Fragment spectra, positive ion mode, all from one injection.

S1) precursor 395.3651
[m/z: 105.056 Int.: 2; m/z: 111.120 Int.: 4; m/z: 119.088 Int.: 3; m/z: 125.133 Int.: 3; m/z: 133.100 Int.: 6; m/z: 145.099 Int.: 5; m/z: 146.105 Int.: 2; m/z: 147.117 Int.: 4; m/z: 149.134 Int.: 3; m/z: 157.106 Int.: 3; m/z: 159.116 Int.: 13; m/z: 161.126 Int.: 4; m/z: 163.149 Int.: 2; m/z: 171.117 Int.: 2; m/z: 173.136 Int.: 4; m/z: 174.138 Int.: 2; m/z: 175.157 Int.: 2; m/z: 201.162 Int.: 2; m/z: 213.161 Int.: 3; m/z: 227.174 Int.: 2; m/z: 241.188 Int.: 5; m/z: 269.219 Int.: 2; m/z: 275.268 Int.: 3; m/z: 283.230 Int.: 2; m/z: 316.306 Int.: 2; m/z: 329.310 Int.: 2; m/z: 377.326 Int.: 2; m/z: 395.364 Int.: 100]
Best ion formula, uncertain: C29H47+. tR 426 s.

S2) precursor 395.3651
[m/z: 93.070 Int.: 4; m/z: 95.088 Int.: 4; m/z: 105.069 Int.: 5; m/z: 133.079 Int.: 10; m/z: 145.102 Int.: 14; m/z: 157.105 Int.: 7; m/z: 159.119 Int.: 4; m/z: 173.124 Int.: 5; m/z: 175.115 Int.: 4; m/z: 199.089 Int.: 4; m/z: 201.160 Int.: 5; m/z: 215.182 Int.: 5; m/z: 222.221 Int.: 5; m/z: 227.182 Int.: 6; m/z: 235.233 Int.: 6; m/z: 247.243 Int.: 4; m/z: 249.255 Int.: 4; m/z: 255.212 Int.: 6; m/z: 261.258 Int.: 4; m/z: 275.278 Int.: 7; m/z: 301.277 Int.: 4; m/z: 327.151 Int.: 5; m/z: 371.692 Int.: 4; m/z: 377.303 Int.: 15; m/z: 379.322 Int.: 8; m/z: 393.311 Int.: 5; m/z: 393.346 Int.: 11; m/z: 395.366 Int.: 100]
Best ion formula, uncertain: C29H47+. This scan alone may not settle the call. tR 428 s.

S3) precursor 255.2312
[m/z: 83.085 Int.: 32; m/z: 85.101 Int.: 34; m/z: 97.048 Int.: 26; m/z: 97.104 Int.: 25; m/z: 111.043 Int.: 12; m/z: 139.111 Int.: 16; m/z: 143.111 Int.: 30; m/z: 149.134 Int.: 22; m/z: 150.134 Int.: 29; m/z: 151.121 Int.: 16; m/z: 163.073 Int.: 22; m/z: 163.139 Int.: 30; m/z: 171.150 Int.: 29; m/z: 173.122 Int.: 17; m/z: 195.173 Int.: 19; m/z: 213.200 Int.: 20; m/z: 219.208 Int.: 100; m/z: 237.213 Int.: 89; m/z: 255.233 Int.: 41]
Composition C16H31O2+; not identified further. This scan alone may not settle the call. Much of the strong signal is not assigned to this ion. tR 429 s.

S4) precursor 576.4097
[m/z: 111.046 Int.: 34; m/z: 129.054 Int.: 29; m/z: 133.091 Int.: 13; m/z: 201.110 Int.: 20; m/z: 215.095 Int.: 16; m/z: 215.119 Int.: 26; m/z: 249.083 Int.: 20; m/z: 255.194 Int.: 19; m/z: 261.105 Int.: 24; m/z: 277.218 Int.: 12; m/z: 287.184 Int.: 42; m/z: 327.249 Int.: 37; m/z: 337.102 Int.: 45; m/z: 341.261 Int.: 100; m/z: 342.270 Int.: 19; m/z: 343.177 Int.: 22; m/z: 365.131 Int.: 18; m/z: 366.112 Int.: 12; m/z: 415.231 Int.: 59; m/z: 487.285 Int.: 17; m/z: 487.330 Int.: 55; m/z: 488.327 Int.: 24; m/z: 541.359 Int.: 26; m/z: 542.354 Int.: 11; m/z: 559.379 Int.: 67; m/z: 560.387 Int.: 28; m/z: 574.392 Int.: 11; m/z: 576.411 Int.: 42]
Composition C30H58NO9+; not identified further. This scan alone may not settle the call. tR 430 s.

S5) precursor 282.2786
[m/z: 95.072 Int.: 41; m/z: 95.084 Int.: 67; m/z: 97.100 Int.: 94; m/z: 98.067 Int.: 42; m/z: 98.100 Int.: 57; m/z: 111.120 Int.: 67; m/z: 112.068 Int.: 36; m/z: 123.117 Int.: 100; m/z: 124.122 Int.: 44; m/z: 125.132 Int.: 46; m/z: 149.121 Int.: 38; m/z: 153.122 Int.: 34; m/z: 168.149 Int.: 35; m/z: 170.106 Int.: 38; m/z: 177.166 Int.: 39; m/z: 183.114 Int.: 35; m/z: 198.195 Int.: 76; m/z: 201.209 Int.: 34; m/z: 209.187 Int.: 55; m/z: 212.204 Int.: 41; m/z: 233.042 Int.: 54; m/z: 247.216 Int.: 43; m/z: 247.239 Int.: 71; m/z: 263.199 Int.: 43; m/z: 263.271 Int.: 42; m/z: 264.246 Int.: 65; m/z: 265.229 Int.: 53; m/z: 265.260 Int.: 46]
Small ions: 125.132 C9H17+, 97.100 C7H13+. tR 433 s.

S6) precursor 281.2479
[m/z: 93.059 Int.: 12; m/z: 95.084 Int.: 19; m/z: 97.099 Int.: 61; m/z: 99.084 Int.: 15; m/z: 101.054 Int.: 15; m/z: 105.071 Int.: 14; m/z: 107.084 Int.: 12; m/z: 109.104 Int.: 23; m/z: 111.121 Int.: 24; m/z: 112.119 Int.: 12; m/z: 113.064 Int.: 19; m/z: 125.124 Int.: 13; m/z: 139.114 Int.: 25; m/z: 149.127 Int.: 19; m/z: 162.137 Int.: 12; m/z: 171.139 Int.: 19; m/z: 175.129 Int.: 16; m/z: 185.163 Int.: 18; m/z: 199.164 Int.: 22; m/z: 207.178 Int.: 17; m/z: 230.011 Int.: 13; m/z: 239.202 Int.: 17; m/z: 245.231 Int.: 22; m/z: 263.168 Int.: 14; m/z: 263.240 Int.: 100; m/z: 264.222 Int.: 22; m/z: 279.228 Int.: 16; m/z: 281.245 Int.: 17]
Best ion formula, uncertain: C18H33O2+. Much of the strong signal is not assigned to this ion. tR 439 s.

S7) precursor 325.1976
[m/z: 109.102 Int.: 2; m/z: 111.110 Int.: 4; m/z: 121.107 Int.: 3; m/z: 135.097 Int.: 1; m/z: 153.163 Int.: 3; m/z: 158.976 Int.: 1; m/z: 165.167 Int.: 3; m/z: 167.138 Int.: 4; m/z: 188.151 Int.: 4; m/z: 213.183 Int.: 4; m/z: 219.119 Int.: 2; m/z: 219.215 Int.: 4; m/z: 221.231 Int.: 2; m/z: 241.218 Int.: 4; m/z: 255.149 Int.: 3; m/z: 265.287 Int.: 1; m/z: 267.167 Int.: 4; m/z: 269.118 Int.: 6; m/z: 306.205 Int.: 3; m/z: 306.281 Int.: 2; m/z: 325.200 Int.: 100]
Composition C16H30NaO5+; not identified further. This ion alone may not settle the call. tR 442 s.

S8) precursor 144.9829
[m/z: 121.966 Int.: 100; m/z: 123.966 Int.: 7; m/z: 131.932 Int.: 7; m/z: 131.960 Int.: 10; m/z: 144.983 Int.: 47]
Best ion formula, uncertain: C5H2N2NaS+. This scan alone may not settle the call. Much of the strong signal is not assigned to this ion. tR 442 s.

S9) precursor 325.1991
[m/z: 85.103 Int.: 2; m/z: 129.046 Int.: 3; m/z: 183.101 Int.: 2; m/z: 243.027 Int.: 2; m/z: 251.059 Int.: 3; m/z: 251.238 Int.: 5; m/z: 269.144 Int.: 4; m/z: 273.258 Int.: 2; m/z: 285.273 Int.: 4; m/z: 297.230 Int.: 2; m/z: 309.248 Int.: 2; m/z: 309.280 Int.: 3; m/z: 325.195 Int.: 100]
Composition C16H30NaO5+; not identified further. This ion alone may not settle the call. tR 444 s.

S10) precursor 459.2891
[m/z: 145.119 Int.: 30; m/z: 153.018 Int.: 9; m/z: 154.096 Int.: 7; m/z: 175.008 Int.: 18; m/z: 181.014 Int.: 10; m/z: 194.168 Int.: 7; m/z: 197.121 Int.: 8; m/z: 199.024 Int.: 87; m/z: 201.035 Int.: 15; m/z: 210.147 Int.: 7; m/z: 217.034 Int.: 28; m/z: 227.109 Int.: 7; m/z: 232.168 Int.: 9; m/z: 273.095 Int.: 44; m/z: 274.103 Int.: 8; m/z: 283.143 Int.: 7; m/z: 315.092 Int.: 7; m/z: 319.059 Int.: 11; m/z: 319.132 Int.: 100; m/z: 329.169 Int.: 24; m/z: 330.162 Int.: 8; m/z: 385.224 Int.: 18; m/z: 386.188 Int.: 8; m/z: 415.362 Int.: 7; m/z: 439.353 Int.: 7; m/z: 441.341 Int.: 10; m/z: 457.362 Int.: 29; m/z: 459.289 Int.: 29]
Best ion formula, uncertain: C24H43O8+. This scan alone may not settle the call. tR 448 s.

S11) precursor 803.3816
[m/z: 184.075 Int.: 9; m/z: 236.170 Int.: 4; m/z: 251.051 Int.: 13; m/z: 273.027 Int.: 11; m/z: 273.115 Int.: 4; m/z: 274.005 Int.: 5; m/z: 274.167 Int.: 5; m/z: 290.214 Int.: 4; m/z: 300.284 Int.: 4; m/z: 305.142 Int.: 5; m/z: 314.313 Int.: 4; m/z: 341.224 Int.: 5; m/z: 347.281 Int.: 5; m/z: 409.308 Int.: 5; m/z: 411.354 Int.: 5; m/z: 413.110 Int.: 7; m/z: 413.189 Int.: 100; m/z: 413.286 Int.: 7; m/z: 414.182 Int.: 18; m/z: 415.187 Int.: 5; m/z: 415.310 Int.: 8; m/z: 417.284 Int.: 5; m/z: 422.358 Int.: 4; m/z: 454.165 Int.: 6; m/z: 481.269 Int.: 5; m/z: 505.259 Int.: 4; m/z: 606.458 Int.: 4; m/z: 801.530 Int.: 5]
[2M+Na]+ of C22H31O4P; best candidate, uncertain: Isodecyl diphenyl phosphate, CC(C)CCCCCCCOP(=O)(Oc1ccccc1)Oc1ccccc1. This ion alone may not settle the call. tR 451 s.

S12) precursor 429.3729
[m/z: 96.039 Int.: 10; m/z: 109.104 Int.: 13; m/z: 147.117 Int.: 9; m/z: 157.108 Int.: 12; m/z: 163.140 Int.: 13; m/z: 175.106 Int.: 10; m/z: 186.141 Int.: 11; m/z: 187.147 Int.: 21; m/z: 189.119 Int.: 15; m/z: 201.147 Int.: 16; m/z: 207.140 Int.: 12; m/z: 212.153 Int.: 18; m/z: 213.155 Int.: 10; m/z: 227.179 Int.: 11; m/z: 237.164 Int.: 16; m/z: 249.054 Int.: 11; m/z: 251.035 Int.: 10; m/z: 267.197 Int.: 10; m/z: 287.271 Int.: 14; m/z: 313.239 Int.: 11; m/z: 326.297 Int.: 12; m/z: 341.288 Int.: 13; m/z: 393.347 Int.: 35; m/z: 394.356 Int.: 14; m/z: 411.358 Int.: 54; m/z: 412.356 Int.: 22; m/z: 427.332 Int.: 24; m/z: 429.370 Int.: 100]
Best ion formula, uncertain: C29H49O2+. tR 454 s.

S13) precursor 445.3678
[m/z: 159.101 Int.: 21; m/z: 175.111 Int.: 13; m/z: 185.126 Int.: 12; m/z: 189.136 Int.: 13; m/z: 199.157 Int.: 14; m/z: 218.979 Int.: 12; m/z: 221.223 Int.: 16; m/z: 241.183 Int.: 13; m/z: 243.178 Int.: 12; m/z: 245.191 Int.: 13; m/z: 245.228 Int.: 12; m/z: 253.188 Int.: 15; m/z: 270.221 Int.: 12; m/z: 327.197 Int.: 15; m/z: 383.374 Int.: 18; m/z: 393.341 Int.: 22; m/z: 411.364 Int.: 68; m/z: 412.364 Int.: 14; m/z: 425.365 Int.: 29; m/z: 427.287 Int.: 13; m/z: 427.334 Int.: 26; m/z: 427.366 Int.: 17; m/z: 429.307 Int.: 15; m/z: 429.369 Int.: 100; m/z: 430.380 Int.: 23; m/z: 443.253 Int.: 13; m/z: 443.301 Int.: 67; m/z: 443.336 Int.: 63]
Best ion formula, uncertain: C29H49O3+. This scan alone may not settle the call. Much of the strong signal is not assigned to this ion. tR 454 s.

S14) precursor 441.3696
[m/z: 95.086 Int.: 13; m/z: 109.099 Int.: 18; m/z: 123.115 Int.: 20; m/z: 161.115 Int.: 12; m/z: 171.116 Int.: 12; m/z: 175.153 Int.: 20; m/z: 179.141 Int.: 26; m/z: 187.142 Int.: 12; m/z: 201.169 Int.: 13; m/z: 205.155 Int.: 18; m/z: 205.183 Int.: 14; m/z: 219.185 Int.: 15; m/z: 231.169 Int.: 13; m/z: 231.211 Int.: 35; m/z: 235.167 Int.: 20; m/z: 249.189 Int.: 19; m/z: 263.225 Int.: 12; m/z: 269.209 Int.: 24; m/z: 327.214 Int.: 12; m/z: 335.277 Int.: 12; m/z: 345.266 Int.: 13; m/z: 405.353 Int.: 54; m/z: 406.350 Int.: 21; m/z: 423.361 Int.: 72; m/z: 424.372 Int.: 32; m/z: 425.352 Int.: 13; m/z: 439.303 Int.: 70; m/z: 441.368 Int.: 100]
Best ion formula, uncertain: C30H49O2+. tR 455 s.

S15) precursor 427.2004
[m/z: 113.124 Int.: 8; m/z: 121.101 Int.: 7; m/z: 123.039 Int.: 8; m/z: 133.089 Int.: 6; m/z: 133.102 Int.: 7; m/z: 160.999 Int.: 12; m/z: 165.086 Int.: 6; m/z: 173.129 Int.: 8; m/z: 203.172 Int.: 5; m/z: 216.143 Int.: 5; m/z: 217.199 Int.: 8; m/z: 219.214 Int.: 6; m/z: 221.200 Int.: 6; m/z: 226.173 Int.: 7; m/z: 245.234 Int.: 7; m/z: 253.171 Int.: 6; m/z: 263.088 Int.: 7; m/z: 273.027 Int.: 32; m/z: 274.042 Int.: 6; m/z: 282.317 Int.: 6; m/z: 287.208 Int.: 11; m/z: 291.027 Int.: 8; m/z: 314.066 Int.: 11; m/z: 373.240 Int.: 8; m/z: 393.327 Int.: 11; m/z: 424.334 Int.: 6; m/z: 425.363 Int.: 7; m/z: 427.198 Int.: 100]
Best ion formula, uncertain: C23H33NaO4P+. This ion alone may not settle the call. tR 458 s.

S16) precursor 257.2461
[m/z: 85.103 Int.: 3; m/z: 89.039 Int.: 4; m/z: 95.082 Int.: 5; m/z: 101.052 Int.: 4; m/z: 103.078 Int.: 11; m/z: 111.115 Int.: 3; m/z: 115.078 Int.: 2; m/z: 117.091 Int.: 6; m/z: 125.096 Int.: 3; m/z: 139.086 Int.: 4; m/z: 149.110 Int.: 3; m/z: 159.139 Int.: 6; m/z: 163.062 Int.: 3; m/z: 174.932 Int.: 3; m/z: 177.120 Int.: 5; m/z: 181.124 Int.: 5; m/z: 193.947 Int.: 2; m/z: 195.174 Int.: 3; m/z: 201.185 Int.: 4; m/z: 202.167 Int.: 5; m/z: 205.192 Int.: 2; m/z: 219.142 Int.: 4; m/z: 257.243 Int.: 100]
Mass differences fit C4H8 to 201.185. tR 460 s.

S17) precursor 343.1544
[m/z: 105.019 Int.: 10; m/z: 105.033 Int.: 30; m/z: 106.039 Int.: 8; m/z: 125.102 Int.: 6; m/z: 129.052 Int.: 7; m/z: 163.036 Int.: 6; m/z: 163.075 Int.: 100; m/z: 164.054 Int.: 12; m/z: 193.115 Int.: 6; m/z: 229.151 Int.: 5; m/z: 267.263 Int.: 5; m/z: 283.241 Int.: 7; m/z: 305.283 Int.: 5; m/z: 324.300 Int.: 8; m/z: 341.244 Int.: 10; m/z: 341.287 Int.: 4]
[M+H]+ of C20H22O5; best candidate, uncertain: Di(propylene glycol) dibenzoate, CC(COCC(C)OC(=O)c1ccccc1)OC(=O)c1ccccc1. This scan alone may not settle the call. tR 461 s.
Possible structures for C20H22O5 [M+H]+ (probability): Di(propylene glycol) dibenzoate, CC(COCC(C)OC(=O)c1ccccc1)OC(=O)c1ccccc1 59%; 2-(2-benzoyloxypropoxy)propyl benzoate, CC(COC(=O)c1ccccc1)OCC(C)OC(=O)c1ccccc1 6%; 3-(3-benzoyloxypropoxy)propyl benzoate, O=C(OCCCOCCCOC(=O)c1ccccc1)c1ccccc1 5%; something else 30%
Peak formulas, by exact mass: 105.019 C3H5O4+; 105.033 C7H5O+; 163.075 C10H11O2+

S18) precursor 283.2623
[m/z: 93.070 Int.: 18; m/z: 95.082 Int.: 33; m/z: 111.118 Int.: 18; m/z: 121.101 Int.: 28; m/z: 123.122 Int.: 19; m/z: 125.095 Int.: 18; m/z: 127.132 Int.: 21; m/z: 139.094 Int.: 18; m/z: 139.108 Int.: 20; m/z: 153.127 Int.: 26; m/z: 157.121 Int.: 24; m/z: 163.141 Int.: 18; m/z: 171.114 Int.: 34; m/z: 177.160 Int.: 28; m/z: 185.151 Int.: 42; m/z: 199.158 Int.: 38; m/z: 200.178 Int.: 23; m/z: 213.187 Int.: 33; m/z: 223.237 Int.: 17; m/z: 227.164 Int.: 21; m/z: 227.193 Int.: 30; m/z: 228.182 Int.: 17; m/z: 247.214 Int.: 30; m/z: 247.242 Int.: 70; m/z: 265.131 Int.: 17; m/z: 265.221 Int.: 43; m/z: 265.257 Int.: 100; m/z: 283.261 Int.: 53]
Best ion formula, uncertain: C18H35O2+. Much of the strong signal is not assigned to this ion. tR 462 s.

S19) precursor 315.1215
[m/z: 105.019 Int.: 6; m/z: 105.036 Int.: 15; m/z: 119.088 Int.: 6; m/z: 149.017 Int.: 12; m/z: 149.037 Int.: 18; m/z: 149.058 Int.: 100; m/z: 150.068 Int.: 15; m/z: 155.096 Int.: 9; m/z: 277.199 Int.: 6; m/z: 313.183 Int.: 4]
Likely Diethylene glycol dibenzoate, O=C(OCCOCCOC(=O)c1ccccc1)c1ccccc1 (C18H18O5, [M+H]+). tR 462 s.
Possible structures for C18H18O5 [M+H]+ (probability): Diethylene glycol dibenzoate, O=C(OCCOCCOC(=O)c1ccccc1)c1ccccc1 81%; something else 19%
Peak formulas, by exact mass: 105.019 C3H5O4+; 149.058 C9H9O2+ (*CCOC(=O)c1ccccc1)

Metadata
Species: Homo sapiens
Mass spectrometer: maXis
Run details: clinical group: deceased; extract: 80% methanol; treatment: decomposition of donor body outdoors; method: reverse phase C18, positive ESI, maXis II; material: skin swab
Project: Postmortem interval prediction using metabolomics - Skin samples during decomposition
